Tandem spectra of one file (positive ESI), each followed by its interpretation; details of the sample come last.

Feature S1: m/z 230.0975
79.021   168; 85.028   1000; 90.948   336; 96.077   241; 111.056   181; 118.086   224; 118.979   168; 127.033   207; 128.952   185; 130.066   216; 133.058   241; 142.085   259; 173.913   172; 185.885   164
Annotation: Fragments with one fitting formula: 118.086 C5H12NO2+, 111.056 C5H7N2O+. Formula: undetermined. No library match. Retention 52 s.

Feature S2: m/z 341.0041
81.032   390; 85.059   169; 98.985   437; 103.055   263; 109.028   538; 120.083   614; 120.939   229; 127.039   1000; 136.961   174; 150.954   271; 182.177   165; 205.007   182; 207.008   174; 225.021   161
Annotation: Composition C6H15O12P2+; not identified further. A better scan would help confirm this. Some main peaks are unassigned, so the spectrum may be mixed. Retention 65 s.

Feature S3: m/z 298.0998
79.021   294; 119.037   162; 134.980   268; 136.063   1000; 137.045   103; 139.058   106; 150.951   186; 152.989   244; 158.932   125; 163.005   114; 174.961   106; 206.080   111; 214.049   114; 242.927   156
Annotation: Formula: undetermined. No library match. Retention 86 s.

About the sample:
Source: Mus musculus
MS platform: maXis
Preparation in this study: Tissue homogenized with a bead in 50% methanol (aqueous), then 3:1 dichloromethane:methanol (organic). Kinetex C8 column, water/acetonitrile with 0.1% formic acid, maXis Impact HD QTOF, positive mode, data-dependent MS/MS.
Sample: material: footpad tissue
Data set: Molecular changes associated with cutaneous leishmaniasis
